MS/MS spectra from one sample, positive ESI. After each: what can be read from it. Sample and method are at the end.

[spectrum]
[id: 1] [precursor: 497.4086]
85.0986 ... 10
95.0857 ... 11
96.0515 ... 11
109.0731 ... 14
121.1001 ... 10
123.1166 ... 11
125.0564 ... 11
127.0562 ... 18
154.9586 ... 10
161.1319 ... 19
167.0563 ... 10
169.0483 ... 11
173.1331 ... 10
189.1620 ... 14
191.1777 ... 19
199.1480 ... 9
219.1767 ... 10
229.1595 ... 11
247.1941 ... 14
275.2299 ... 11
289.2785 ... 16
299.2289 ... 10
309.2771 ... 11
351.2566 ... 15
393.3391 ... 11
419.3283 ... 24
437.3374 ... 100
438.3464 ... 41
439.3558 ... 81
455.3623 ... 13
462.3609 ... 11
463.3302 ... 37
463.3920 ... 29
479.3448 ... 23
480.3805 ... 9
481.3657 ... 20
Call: Ion formula probably C32H53N2O2+. Another ion of the same compound would help confirm this. RT = 13.7 min.
Peak formulas, by exact mass: m/z 95.0857 C7H11+; m/z 173.1331 C13H17+; m/z 199.1480 C15H19+; m/z 229.1595 C16H21O+; m/z 309.2771 C20H37O2+; m/z 419.3283 C30H43O+ (loss of C2H10N2O); m/z 437.3374 C30H45O2+ (loss of C2H8N2); m/z 439.3558 C30H47O2+ (loss of C2H6N2); m/z 455.3623 C29H47N2O2+ (loss of C3H6); m/z 480.3805 C32H50NO2+ (loss of NH3)

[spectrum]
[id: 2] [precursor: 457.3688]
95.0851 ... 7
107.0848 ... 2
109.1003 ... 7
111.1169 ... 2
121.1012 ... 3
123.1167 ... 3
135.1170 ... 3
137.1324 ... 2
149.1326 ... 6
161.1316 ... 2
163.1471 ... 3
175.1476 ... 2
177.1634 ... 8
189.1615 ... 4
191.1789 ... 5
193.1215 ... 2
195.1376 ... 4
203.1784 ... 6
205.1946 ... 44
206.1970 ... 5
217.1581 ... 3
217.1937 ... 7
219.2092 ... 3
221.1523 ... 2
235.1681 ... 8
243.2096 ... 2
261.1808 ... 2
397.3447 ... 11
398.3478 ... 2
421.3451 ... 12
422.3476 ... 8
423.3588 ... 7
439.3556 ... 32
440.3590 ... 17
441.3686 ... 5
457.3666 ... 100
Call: Composition C30H49O3+; not identified further. This scan alone may not settle the call. RT = 13.5 min.
Peak formulas, by exact mass: m/z 95.0851 C7H11+; m/z 107.0848 C8H11+; m/z 109.1003 C8H13+; m/z 111.1169 C8H15+; m/z 137.1324 C10H17+; m/z 175.1476 C13H19+; m/z 193.1215 C12H17O2+; m/z 195.1376 C12H19O2+; m/z 205.1946 C15H25+; m/z 217.1581 C15H21O+; m/z 217.1937 C16H25+; m/z 219.2092 C16H27+; m/z 221.1523 C14H21O2+; m/z 235.1681 C15H23O2+; m/z 243.2096 C18H27+; m/z 397.3447 C28H45O+ (loss of C2H4O2); m/z 421.3451 C30H45O+ (loss of 2 H2O); m/z 439.3556 C30H47O2+ (loss of H2O); m/z 457.3666 precursor

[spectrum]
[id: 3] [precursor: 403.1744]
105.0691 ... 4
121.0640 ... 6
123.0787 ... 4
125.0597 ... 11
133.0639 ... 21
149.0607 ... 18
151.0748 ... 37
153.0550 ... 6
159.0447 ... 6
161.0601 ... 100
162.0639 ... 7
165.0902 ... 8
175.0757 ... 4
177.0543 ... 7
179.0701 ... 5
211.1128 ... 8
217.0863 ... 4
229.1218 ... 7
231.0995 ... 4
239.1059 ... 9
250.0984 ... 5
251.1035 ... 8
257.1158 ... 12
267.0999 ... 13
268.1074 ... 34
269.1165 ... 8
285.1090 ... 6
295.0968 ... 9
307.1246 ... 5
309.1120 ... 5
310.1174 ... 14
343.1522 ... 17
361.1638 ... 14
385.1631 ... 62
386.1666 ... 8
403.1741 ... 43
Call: Ion C22H27O7+, likely [M+H]+ of C22H26O7; structure open. RT = 13.6 min.
Peak formulas, by exact mass: m/z 105.0691 C8H9+; m/z 121.0640 C8H9O+; m/z 123.0787 C8H11O+; m/z 125.0597 C7H9O2+; m/z 133.0639 C9H9O+; m/z 149.0607 C9H9O2+; m/z 151.0748 C9H11O2+; m/z 153.0550 C8H9O3+; m/z 159.0447 C10H7O2+; m/z 161.0601 C10H9O2+; m/z 165.0902 C10H13O2+; m/z 175.0757 C11H11O2+; m/z 177.0543 C10H9O3+; m/z 179.0701 C10H11O3+; m/z 211.1128 C15H15O+; m/z 217.0863 C13H13O3+; m/z 229.1218 C15H17O2+; m/z 231.0995 C14H15O3+; m/z 239.1059 C16H15O2+; m/z 251.1035 C17H15O2+; m/z 257.1158 C16H17O3+; m/z 267.0999 C17H15O3+; m/z 269.1165 C17H17O3+; m/z 285.1090 C17H17O4+; m/z 309.1120 C19H17O4+ (loss of C3H10O3); m/z 343.1522 C20H23O5+ (loss of C2H4O2); m/z 361.1638 C20H25O6+ (loss of C2H2O); m/z 385.1631 C22H25O6+ (loss of H2O); m/z 403.1741 precursor

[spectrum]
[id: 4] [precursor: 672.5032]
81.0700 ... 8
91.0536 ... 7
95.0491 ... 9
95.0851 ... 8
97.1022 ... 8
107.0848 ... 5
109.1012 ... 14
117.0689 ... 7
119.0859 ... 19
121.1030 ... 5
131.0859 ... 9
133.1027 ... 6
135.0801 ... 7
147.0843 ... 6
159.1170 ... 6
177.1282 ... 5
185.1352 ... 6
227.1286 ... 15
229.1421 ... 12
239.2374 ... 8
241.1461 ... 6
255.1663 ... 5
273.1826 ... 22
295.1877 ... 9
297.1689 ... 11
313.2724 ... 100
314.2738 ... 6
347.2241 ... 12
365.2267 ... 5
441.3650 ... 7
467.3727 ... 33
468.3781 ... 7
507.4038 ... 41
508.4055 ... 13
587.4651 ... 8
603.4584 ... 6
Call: Ion C37H70NO9+, likely [M+NH4]+ of C37H66O9; structure open. RT = 13.8 min.
Peak formulas, by exact mass: m/z 81.0700 C6H9+; m/z 91.0536 C7H7+; m/z 95.0491 C6H7O+; m/z 95.0851 C7H11+; m/z 97.1022 C7H13+; m/z 107.0848 C8H11+; m/z 109.1012 C8H13+; m/z 117.0689 C9H9+; m/z 119.0859 C9H11+; m/z 131.0859 C10H11+; m/z 133.1027 C10H13+; m/z 135.0801 C9H11O+; m/z 159.1170 C12H15+; m/z 177.1282 C12H17O+; m/z 227.1286 C12H19O4+; m/z 229.1421 C12H21O4+; m/z 239.2374 C16H31O+; m/z 273.1826 C18H25O2+; m/z 295.1877 C17H27O4+; m/z 297.1689 C16H25O5+; m/z 313.2724 C19H37O3+; m/z 365.2267 C28H29+; m/z 467.3727 C28H51O5+; m/z 507.4038 C31H55O5+

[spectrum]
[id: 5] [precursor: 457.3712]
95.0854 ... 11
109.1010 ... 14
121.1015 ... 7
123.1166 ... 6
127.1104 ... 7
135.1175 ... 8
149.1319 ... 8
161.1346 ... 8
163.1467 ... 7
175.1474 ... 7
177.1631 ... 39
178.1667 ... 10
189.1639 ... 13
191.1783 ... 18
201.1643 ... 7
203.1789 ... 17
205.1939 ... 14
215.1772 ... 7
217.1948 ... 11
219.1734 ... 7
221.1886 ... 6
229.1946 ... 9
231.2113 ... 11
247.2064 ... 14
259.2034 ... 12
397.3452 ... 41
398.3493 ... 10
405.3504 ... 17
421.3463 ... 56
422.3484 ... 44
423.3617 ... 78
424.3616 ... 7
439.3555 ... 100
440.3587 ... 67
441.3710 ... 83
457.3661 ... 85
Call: Composition C30H49O3+; not identified further. This scan alone may not settle the call. RT = 14.0 min.
Peak formulas, by exact mass: m/z 95.0854 C7H11+; m/z 109.1010 C8H13+; m/z 127.1104 C8H15O+; m/z 175.1474 C13H19+; m/z 201.1643 C15H21+; m/z 205.1939 C15H25+; m/z 215.1772 C16H23+; m/z 217.1948 C16H25+; m/z 219.1734 C15H23O+; m/z 221.1886 C15H25O+; m/z 229.1946 C17H25+; m/z 231.2113 C17H27+; m/z 247.2064 C17H27O+; m/z 259.2034 C18H27O+; m/z 397.3452 C28H45O+ (loss of C2H4O2); m/z 421.3463 C30H45O+ (loss of 2 H2O); m/z 439.3555 C30H47O2+ (loss of H2O); m/z 457.3661 precursor

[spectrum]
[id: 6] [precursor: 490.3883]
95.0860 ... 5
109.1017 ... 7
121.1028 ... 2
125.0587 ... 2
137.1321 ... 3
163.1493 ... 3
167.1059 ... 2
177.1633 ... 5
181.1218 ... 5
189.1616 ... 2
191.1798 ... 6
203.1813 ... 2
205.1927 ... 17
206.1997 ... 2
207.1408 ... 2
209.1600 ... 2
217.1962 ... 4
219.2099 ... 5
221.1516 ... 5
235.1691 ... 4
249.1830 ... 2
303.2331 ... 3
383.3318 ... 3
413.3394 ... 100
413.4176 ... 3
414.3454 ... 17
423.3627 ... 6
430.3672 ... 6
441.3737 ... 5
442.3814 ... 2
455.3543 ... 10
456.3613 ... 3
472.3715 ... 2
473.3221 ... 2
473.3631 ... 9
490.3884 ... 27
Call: Composition C30H52NO4+; not identified further. This scan alone may not settle the call. RT = 13.6 min.
Candidates for C30H48O4 [M+NH4]+, with the chance of each: Maslinic acid, CC1(C)CCC2(C(=O)O)CCC3(C)C(=CCC4C5(C)CC(O)C(O)C(C)(C)C5CCC43C)C2C1: 7%; Ganodermanontriol, CC(CCC(O)C(C)(O)CO)C1CCC2(C)C3=CCC4C(C)(C)C(=O)CCC4(C)C3=CCC12C: 4%; something else: 89%
Peak formulas, by exact mass: m/z 95.0860 C7H11+; m/z 109.1017 C8H13+; m/z 181.1218 C11H17O2+; m/z 205.1927 C15H25+; m/z 217.1962 C16H25+; m/z 219.2099 C16H27+; m/z 221.1516 C14H21O2+; m/z 235.1691 C15H23O2+; m/z 413.3394 C28H45O2+ (loss of C2H7NO2); m/z 430.3672 C28H48NO2+ (loss of C2H4O2); m/z 455.3543 C30H47O3+ (loss of H2O + NH3); m/z 473.3631 C30H49O4+ (loss of NH3); m/z 490.3884 precursor

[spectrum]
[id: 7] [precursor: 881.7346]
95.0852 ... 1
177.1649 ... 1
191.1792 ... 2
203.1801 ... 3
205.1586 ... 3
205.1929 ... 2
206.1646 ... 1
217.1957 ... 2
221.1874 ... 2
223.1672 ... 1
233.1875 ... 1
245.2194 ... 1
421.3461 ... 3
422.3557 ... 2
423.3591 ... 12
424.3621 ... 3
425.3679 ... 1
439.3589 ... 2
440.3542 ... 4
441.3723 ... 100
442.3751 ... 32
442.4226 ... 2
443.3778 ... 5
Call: Ion formula probably C60H97O4+. Another ion of the same compound would help confirm this. RT = 13.9 min.
Peak formulas, by exact mass: m/z 423.3591 C30H47O+; m/z 441.3723 C30H49O2+

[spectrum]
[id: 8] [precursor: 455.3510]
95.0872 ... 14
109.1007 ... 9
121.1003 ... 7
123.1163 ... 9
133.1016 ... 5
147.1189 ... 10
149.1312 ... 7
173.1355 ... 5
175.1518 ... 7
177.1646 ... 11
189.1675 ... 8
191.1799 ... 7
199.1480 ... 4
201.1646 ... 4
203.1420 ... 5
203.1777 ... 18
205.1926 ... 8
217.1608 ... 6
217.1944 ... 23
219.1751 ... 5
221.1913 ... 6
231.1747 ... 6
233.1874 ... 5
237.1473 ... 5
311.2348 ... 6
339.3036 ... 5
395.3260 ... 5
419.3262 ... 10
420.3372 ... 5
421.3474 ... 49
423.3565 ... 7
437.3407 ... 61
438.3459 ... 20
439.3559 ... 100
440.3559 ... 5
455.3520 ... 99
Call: Composition C30H47O3+; not identified further. RT = 13.7 min

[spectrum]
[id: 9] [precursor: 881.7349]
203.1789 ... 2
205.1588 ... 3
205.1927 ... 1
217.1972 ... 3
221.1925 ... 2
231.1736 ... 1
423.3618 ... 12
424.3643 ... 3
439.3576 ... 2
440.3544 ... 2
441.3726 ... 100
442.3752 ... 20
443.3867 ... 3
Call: Ion formula probably C60H97O4+. Another ion of the same compound would help confirm this. RT = 13.8 min.
Peak formulas, by exact mass: m/z 423.3618 C30H47O+; m/z 441.3726 C30H49O2+

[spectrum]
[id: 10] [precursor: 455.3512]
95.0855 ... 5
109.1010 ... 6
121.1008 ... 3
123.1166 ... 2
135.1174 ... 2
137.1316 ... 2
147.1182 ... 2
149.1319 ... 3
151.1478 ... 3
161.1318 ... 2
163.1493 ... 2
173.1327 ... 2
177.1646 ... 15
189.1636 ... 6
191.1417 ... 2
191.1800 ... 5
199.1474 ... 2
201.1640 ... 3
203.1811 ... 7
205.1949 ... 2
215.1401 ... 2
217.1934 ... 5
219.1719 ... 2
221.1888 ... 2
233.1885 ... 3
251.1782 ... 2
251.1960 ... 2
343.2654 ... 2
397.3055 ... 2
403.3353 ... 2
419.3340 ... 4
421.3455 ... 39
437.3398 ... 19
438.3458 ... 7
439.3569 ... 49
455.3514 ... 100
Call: Composition C30H47O3+; not identified further. RT = 13.8 min

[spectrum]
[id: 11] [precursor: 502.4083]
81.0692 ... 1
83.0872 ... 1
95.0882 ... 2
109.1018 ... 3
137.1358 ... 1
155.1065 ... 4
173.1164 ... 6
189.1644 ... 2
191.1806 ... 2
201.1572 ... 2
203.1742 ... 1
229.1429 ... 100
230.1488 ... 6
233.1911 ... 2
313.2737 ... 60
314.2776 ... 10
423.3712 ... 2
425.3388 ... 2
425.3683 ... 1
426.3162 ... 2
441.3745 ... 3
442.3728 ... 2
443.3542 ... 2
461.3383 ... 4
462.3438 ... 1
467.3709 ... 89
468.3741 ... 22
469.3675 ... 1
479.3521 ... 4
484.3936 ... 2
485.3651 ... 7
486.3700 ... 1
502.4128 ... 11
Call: Ion formula probably C28H56NO6+. RT = 13.9 min.
Peak formulas, by exact mass: m/z 155.1065 C9H15O2+; m/z 173.1164 C9H17O3+; m/z 229.1429 C12H21O4+; m/z 313.2737 C19H37O3+; m/z 467.3709 C28H51O5+ (loss of H2O + NH3); m/z 502.4128 precursor

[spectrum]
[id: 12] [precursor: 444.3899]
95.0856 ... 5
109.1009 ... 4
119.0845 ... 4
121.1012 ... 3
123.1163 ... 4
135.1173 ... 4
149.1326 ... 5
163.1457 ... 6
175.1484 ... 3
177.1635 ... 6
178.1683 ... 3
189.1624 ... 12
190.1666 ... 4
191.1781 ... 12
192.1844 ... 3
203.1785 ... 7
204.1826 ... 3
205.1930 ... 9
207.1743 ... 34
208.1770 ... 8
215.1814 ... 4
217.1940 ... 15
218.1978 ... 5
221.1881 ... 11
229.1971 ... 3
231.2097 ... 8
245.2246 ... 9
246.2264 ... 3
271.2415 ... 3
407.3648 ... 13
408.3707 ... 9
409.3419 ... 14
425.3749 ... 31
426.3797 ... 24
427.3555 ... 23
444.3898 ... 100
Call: Ion C30H51O2+, likely [M+H]+ of C30H50O2; structure open. The selected precursor is its M+1 isotope peak. RT = 13.4 min

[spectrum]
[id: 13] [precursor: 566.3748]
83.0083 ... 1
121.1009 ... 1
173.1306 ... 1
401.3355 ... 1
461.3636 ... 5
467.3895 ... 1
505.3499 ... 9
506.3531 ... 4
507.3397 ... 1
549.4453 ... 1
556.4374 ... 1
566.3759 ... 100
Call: Ion formula probably C33H53NNaO5+. Another ion of the same compound would help confirm this. RT = 13.7 min.
Peak formulas, by exact mass: m/z 83.0083 C2H4NaO2+; m/z 401.3355 C25H46NaO2+; m/z 507.3397 C31H48NaO4+ (loss of C2H5NO); m/z 566.3759 precursor

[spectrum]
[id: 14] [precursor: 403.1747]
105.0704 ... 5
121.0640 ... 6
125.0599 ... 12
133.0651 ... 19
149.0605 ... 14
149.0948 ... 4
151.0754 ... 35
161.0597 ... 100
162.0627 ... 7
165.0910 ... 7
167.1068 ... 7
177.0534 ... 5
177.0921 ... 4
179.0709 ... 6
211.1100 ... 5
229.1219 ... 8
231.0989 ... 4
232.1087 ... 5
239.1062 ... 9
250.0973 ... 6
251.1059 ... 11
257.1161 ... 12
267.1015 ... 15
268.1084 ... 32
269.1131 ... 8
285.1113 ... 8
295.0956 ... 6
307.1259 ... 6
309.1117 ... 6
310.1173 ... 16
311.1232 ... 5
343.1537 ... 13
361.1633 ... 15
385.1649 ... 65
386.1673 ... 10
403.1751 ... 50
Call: Ion C22H27O7+, likely [M+H]+ of C22H26O7; structure open. RT = 13.6 min.
Peak formulas, by exact mass: m/z 105.0704 C8H9+; m/z 121.0640 C8H9O+; m/z 125.0599 C7H9O2+; m/z 133.0651 C9H9O+; m/z 149.0605 C9H9O2+; m/z 149.0948 C10H13O+; m/z 151.0754 C9H11O2+; m/z 161.0597 C10H9O2+; m/z 165.0910 C10H13O2+; m/z 167.1068 C10H15O2+; m/z 177.0534 C10H9O3+; m/z 179.0709 C10H11O3+; m/z 211.1100 C15H15O+; m/z 229.1219 C15H17O2+; m/z 239.1062 C16H15O2+; m/z 251.1059 C17H15O2+; m/z 257.1161 C16H17O3+; m/z 267.1015 C17H15O3+; m/z 285.1113 C17H17O4+; m/z 309.1117 C19H17O4+ (loss of C3H10O3); m/z 343.1537 C20H23O5+ (loss of C2H4O2); m/z 361.1633 C20H25O6+ (loss of C2H2O); m/z 385.1649 C22H25O6+ (loss of H2O); m/z 403.1751 precursor

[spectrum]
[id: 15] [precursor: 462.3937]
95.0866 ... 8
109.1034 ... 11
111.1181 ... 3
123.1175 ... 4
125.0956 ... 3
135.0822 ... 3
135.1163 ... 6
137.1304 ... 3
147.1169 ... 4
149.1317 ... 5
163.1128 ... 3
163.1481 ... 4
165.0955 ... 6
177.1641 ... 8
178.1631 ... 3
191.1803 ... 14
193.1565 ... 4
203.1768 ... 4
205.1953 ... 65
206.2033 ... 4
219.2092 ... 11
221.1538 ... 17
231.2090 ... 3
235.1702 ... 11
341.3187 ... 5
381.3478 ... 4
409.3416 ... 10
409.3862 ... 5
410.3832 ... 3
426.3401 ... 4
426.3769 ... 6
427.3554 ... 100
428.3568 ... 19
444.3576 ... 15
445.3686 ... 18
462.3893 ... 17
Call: Ion C29H52NO3+, likely [M+NH4]+ of C29H48O3; structure open. This scan alone may not settle the call. RT = 13.9 min.
Peak formulas, by exact mass: m/z 95.0866 C7H11+; m/z 147.1169 C11H15+; m/z 193.1565 C13H21O+; m/z 205.1953 C15H25+; m/z 219.2092 C16H27+; m/z 221.1538 C14H21O2+; m/z 235.1702 C15H23O2+; m/z 341.3187 C25H41+; m/z 409.3416 C29H45O+ (loss of 2 H2O + NH3); m/z 426.3769 C29H48NO+ (loss of 2 H2O); m/z 427.3554 C29H47O2+ (loss of H2O + NH3); m/z 445.3686 C29H49O3+ (loss of NH3); m/z 462.3893 precursor

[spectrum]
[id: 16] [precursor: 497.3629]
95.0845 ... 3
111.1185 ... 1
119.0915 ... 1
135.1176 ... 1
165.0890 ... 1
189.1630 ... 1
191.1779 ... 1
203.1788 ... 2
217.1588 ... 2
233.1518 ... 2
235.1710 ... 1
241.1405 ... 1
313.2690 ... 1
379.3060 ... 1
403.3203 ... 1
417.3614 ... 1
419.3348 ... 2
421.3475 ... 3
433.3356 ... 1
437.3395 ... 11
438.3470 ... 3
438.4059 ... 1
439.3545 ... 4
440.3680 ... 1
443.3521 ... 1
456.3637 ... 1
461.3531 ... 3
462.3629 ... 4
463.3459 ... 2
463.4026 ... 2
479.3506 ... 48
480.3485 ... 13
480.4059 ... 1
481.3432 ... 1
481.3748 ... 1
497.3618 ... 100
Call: Ion formula probably C32H49O4+. The call may need more than this one scan. RT = 13.8 min.
Peak formulas, by exact mass: m/z 95.0845 C7H11+; m/z 217.1588 C15H21O+; m/z 233.1518 C15H21O2+; m/z 419.3348 C30H43O+ (loss of C2H6O3); m/z 421.3475 C30H45O+ (loss of C2H4O3); m/z 437.3395 C30H45O2+ (loss of C2H4O2); m/z 439.3545 C30H47O2+ (loss of C2H2O2); m/z 479.3506 C32H47O3+ (loss of H2O); m/z 497.3618 precursor

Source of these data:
Species: Euphorbia fiherenensis
Acquired on: Maxis II q-TOF
Preparation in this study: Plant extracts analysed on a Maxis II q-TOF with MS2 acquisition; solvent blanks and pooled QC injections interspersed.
Title: Various plant parts
